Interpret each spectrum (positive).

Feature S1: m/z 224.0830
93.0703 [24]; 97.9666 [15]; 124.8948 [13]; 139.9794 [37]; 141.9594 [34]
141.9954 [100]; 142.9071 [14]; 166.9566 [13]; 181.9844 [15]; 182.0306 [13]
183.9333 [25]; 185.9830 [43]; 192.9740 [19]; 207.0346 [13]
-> Likely inorganic or metal-containing ion. This scan alone may not settle the call. tR 50 s.

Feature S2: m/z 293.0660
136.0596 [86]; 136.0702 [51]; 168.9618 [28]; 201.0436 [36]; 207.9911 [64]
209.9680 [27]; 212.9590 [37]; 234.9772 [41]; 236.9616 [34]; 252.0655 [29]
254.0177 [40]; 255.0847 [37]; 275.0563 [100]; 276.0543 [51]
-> Best ion formula, uncertain: C14H13O7+. tR 49 s.

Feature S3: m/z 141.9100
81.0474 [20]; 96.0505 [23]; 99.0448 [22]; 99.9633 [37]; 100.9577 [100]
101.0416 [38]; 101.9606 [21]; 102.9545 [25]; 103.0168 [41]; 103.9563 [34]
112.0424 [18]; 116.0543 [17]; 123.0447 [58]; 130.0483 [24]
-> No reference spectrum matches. No formula scored well. tR 36 s.

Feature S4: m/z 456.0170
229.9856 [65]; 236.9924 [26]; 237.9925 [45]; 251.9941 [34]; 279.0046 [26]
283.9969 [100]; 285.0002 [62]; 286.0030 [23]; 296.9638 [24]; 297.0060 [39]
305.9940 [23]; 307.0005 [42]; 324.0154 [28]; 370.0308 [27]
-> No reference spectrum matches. Candidate ion formulas, none certain: C16H14N3O9S2+ (100% of fragment height). Under C16H14N3O9S2+: assigned ions: 324.0154 C8H10N3O9S+, 283.9969 C9H6N3O6S+. tR 40 s.

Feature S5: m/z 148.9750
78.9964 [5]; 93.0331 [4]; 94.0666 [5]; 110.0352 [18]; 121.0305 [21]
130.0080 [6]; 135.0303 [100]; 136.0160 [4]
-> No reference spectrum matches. No formula scored well. tR 47 s.

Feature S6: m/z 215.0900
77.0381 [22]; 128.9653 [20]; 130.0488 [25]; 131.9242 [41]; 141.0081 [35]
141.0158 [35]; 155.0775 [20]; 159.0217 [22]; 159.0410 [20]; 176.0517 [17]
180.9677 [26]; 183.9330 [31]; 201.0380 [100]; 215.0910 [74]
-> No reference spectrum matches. No formula scored well. Small ions: 77.0381 C6H5+. tR 60 s.

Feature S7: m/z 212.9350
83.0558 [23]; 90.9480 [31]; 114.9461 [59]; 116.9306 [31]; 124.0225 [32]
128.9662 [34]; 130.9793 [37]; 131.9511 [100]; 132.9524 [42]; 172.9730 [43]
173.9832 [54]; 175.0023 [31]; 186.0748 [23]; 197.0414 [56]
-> Likely inorganic or metal-containing ion. tR 42 s.

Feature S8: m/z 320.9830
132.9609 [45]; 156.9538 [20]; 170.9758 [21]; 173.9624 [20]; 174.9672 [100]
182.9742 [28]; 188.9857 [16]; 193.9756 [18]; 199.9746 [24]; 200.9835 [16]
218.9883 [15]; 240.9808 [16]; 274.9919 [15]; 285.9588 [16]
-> Likely inorganic or metal-containing ion. tR 60 s.

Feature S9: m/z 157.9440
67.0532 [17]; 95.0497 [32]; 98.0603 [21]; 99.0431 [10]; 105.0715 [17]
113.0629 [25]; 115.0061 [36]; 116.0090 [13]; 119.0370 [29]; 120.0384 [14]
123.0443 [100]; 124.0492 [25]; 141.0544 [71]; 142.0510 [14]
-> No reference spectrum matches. No formula scored well. tR 38 s.

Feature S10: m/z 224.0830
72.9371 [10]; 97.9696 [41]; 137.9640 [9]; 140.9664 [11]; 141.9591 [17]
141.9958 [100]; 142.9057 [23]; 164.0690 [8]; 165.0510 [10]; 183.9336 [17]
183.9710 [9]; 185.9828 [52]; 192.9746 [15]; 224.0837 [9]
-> Likely inorganic or metal-containing ion. This scan alone may not settle the call. tR 48 s.

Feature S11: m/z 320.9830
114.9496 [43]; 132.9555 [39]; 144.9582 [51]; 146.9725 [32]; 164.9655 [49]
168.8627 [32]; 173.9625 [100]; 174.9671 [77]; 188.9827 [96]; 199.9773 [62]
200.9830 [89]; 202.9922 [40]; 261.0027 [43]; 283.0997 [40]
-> Likely inorganic or metal-containing ion. tR 62 s.

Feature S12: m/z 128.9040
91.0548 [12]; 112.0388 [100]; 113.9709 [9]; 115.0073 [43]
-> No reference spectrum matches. No formula scored well. tR 47 s.

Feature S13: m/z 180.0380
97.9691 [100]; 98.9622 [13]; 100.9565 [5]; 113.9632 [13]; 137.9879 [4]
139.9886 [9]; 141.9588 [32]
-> Likely inorganic or metal-containing ion. tR 65 s.

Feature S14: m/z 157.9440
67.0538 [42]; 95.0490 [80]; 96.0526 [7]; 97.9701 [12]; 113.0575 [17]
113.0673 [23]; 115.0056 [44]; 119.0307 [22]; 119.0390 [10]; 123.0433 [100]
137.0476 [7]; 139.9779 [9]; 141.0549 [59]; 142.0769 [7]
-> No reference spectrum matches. No formula scored well. tR 39 s.

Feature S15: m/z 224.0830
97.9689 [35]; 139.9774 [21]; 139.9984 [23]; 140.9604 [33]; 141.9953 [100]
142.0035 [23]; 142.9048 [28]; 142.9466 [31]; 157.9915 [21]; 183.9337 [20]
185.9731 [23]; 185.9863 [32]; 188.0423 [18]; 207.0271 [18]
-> Likely inorganic or metal-containing ion. This scan alone may not settle the call. tR 51 s.

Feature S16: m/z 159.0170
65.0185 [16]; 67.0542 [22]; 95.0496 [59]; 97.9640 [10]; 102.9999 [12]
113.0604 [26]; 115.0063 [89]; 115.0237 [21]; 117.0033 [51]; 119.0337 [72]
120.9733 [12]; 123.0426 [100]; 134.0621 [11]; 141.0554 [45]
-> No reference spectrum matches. No formula scored well. tR 43 s.

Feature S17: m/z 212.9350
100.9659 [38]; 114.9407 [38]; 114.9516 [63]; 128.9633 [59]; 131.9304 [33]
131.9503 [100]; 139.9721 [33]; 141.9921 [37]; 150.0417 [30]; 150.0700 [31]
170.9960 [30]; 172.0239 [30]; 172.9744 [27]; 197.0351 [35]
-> Likely inorganic or metal-containing ion. tR 44 s.

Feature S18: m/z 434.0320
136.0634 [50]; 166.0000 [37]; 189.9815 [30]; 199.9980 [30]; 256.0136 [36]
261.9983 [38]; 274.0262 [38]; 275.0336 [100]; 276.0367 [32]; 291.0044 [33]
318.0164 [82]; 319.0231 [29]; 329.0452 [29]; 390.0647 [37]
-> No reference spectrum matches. Candidate ion formulas, none certain: C14H16N3O9S2+ (90% of fragment height). tR 35 s.

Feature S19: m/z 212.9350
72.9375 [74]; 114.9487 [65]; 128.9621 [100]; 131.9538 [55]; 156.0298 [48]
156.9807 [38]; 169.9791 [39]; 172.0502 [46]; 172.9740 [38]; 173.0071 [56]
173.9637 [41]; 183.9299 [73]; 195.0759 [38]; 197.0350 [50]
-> Likely inorganic or metal-containing ion. tR 43 s.

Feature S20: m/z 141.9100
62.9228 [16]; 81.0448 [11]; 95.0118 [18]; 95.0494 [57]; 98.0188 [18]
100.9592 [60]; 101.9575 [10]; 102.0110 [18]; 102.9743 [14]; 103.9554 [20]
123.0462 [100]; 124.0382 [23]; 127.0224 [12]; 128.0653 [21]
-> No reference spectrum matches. No formula scored well. tR 35 s.

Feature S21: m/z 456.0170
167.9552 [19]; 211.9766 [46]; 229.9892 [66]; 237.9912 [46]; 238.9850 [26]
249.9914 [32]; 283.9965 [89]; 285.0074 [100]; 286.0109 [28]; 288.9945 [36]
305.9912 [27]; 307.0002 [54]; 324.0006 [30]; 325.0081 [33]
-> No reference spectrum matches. Candidate ion formulas, none certain: C16H14N3O9S2+ (100% of fragment height). tR 37 s.

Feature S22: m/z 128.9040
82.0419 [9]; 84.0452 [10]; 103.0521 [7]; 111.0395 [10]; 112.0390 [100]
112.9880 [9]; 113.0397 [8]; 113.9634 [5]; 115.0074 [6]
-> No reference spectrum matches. No formula scored well. tR 45 s.

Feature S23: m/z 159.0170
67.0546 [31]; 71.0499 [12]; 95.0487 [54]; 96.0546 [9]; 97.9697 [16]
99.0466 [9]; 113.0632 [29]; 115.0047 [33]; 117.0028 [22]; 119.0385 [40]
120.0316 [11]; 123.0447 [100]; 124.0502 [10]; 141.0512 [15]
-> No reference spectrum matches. No formula scored well. tR 41 s.

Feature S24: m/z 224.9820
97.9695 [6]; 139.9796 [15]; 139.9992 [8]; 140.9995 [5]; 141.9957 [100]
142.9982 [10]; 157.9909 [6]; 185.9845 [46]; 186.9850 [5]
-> Reads as iron adduct ion (FeC6H10O4Na+). tR 45 s.

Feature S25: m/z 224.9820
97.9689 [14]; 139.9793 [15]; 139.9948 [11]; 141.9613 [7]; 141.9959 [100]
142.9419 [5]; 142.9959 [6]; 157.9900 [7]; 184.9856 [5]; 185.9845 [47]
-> Reads as iron adduct ion (FeC6H10O4Na+). tR 46 s.

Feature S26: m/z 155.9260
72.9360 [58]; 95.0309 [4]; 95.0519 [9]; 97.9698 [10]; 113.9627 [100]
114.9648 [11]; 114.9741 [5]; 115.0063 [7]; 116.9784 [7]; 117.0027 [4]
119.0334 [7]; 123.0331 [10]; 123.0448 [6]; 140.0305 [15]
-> Likely inorganic or metal-containing ion. tR 47 s.

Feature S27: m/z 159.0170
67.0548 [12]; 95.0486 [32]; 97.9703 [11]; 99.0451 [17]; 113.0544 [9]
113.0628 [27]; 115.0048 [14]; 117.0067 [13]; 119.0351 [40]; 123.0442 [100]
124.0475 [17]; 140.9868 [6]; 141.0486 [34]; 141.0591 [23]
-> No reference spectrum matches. No formula scored well. Precursor loses C2H2O to 117.0067. tR 40 s.

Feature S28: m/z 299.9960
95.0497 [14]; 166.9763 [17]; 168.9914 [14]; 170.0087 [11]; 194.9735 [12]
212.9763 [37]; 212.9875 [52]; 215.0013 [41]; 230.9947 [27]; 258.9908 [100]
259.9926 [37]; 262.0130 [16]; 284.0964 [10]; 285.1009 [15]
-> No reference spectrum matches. No formula scored well. Small ions: 170.0087 C6H4NO5+, 95.0497 C6H7O+. tR 35 s.

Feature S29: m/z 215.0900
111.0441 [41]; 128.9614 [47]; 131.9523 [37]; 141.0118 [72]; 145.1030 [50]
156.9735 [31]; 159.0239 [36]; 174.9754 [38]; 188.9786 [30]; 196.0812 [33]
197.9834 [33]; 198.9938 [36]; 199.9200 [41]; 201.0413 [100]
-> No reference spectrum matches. No formula scored well. Small ions: 111.0441 C6H7O2+. tR 62 s.

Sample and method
Sample origin: Lecanicillium psalliotae
Instrument: Xevo TQ MS
This injection: medium: oats; strain: H35
Title: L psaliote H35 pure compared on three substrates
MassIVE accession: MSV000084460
